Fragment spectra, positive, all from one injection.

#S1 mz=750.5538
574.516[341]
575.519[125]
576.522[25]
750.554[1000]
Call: Losses from the precursor: C6H8O6 to 574.516. Ranked ion formulas (unconfirmed): C43H76NO9+ (score 0.26, explains 100%). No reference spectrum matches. It comes off at 7.2 min.

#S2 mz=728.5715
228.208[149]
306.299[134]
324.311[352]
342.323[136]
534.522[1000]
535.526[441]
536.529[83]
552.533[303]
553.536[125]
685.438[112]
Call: Ion formula probably C41H78NO9+. Likely class: Sphingolipids. It comes off at 7.2 min.
Annotated peaks: 552.533 C35H70NO3+ (C6H8O6 lost); 534.522 C35H68NO2+ (C6H10O7 lost)

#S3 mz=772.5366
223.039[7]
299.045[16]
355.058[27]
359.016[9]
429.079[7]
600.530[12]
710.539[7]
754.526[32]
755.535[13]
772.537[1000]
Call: Losses from the precursor: H2O to 754.526. No formula scored well. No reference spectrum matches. It comes off at 7.2 min.

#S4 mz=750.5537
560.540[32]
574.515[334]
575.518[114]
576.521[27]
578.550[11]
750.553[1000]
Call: Losses from the precursor: C6H8O6 to 574.515. Ranked ion formulas (unconfirmed): C43H76NO9+ (score 0.29, explains 95%). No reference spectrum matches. It comes off at 7.3 min.

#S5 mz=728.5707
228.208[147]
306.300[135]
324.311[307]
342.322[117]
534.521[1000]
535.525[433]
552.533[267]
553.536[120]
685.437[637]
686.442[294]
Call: Ion formula probably C41H78NO9+. Likely class: Sphingolipids. It comes off at 7.3 min.
Annotated peaks: 552.533 C35H70NO3+ (C6H8O6 lost); 534.521 C35H68NO2+ (C6H10O7 lost)

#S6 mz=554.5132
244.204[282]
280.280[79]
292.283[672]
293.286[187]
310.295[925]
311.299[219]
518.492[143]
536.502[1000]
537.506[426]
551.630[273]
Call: Losses from the precursor: H2O to 536.502, 2 H2O to 518.492. No formula scored well. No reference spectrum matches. It comes off at 7.3 min.

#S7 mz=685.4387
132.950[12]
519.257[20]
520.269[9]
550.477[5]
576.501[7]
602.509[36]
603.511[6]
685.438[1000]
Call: Ion formula probably C42H63NaO4P+. This ion alone may not settle the call. It comes off at 7.4 min.

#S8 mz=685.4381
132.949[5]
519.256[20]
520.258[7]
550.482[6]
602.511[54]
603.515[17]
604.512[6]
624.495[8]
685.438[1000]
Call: Ion formula C42H63NaO4P+; adduct and structure open. This ion alone may not settle the call. It comes off at 7.4 min.

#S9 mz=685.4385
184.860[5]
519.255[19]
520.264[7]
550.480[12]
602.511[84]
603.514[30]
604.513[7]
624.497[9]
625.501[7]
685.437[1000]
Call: Ion formula C42H63NaO4P+; adduct and structure open. This ion alone may not settle the call. It comes off at 7.4 min.

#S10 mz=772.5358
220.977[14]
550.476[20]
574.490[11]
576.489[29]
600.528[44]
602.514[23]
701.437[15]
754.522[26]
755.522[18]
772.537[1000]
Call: Losses from the precursor: H2O to 754.522. No formula scored well. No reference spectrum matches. It comes off at 7.4 min.

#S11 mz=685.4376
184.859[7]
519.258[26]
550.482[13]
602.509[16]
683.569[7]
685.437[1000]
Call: Ion formula C42H63NaO4P+; adduct and structure open. This ion alone may not settle the call. It comes off at 7.4 min.

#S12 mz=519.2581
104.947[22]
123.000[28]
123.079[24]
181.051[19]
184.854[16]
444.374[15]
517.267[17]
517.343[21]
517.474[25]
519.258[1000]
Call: Ion formula probably C27H34F3N4O3+. A better scan would help confirm this. It comes off at 7.5 min.

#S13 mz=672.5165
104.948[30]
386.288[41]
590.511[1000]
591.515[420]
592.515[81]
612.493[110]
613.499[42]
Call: Likely inorganic or metal-containing ion. It comes off at 7.6 min.

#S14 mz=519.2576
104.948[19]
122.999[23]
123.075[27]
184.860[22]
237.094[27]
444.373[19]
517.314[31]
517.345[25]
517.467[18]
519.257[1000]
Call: Ion formula probably C27H34F3N4O3+. A better scan would help confirm this. It comes off at 7.6 min.

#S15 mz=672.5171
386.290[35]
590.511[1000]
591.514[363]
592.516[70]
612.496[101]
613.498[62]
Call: Likely inorganic or metal-containing ion. It comes off at 7.6 min.

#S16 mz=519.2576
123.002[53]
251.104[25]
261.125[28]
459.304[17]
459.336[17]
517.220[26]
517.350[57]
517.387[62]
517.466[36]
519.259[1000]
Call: Ion formula probably C27H34F3N4O3+. A better scan would help confirm this. It comes off at 7.6 min.

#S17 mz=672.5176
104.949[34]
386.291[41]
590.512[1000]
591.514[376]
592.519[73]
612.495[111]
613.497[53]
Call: Likely inorganic or metal-containing ion. It comes off at 7.6 min.

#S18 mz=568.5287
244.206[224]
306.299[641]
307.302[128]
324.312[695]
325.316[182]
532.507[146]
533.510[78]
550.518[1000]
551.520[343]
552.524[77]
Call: Losses from the precursor: H2O to 550.518, 2 H2O to 532.507. No formula scored well. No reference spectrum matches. It comes off at 7.6 min.

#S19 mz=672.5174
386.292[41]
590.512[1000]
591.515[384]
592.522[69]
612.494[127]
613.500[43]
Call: Likely inorganic or metal-containing ion. It comes off at 7.7 min.

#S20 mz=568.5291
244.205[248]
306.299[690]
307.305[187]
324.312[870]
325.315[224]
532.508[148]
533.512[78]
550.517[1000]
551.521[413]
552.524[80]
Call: Losses from the precursor: H2O to 550.517, 2 H2O to 532.508. No formula scored well. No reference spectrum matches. It comes off at 7.7 min.

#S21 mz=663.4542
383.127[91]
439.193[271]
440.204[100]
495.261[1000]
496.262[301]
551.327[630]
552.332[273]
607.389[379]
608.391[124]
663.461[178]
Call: Likely Tris(2,4-di-tert-butylphenyl)phosphate, CC(C)(C)c1ccc(OP(=O)(Oc2ccc(C(C)(C)C)cc2C(C)(C)C)Oc2ccc(C(C)(C)C)cc2C(C)(C)C)c(C(C)(C)C)c1 (C42H63O4P, [M+H]+). Some main peaks are unassigned, so the spectrum may be mixed. It comes off at 8.3 min.

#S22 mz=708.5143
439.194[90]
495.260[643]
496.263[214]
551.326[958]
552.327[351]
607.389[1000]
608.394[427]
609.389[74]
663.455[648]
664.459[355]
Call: Losses from the precursor: C2H7N to 663.455. Ranked ion formulas (unconfirmed): C37H75NO9P+ (score 0.10, explains 87%). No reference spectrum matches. It comes off at 8.4 min.

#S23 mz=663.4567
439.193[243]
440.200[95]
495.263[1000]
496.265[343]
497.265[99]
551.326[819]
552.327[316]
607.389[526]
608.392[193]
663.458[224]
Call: Likely Tris(2,4-di-tert-butylphenyl)phosphate, CC(C)(C)c1ccc(OP(=O)(Oc2ccc(C(C)(C)C)cc2C(C)(C)C)Oc2ccc(C(C)(C)C)cc2C(C)(C)C)c(C(C)(C)C)c1 (C42H63O4P, [M+H]+). Likely class: Organic phosphoric acids and derivatives. It comes off at 8.4 min.
Annotated peaks: 663.458 C42H64O4P+ (precursor); 607.389 C38H56O4P+ (C4H8 lost); 551.326 C34H48O4P+ (C8H16 lost); 495.263 C30H40O4P+ (C12H24 lost)
Chance of each structure for C42H63O4P [M+H]+: Tris(2,4-di-tert-butylphenyl)phosphate, CC(C)(C)c1ccc(OP(=O)(Oc2ccc(C(C)(C)C)cc2C(C)(C)C)Oc2ccc(C(C)(C)C)cc2C(C)(C)C)c(C(C)(C)C)c1: 0.83; not listed: 0.17

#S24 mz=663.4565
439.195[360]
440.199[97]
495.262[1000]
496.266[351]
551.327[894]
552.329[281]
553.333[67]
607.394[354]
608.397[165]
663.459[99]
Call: Likely Tris(2,4-di-tert-butylphenyl)phosphate, CC(C)(C)c1ccc(OP(=O)(Oc2ccc(C(C)(C)C)cc2C(C)(C)C)Oc2ccc(C(C)(C)C)cc2C(C)(C)C)c(C(C)(C)C)c1 (C42H63O4P, [M+H]+). Likely class: Organic phosphoric acids and derivatives. It comes off at 8.4 min.
Annotated peaks: 663.459 C42H64O4P+ (precursor); 607.394 C38H56O4P+ (C4H8 lost); 551.327 C34H48O4P+ (C8H16 lost); 495.262 C30H40O4P+ (C12H24 lost)
Chance of each structure for C42H63O4P [M+H]+: Tris(2,4-di-tert-butylphenyl)phosphate, CC(C)(C)c1ccc(OP(=O)(Oc2ccc(C(C)(C)C)cc2C(C)(C)C)Oc2ccc(C(C)(C)C)cc2C(C)(C)C)c(C(C)(C)C)c1: 0.84; not listed: 0.16

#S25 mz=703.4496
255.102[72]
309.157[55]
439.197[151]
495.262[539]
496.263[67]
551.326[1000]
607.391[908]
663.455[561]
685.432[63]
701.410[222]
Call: Ion formula probably C42H65NaO5P+. It comes off at 8.4 min.
Annotated peaks: 685.432 C42H63NaO4P+ (H2O lost); 439.197 C24H33NaO4P+; 309.157 C15H27NaO3P+

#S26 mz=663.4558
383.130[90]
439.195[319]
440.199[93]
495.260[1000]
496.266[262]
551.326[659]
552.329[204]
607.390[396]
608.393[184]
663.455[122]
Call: Ion formula probably C42H64O4P+. This ion alone may not settle the call. Some main peaks are unassigned, so the spectrum may be mixed. It comes off at 8.4 min.

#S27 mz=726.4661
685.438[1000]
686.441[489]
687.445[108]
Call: Ranked ion formulas (unconfirmed): C35H68NO14+ (score 0.09, explains 95%). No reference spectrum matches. It comes off at 8.4 min.

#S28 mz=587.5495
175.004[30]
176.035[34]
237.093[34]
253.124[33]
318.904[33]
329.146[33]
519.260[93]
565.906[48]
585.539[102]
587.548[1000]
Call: Likely inorganic or metal-containing ion. A better scan would help confirm this. It comes off at 8.9 min.

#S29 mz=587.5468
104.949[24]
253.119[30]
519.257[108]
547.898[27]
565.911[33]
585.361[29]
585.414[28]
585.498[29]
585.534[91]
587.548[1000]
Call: Likely inorganic or metal-containing ion. A better scan would help confirm this. It comes off at 9.0 min.

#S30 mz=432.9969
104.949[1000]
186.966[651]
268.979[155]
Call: Likely inorganic or metal-containing ion. It comes off at 9.4 min.

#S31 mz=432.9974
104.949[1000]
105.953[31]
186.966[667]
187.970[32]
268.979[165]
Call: Likely inorganic or metal-containing ion. It comes off at 9.4 min.

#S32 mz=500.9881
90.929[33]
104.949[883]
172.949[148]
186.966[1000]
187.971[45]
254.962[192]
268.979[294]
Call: Likely inorganic or metal-containing ion. It comes off at 9.4 min.

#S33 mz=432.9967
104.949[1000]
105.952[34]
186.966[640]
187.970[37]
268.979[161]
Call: Likely inorganic or metal-containing ion. It comes off at 9.4 min.

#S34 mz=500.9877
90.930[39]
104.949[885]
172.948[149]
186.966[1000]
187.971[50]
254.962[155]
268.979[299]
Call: Likely inorganic or metal-containing ion. It comes off at 9.4 min.

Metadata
Sample origin: Xenorhabdus hominickii
Instrument: impact HD
Extract: methanol
Setting: growth temperature 30 C
Strain: DSM 17903
Medium: DSMZ medium 1
Dataset: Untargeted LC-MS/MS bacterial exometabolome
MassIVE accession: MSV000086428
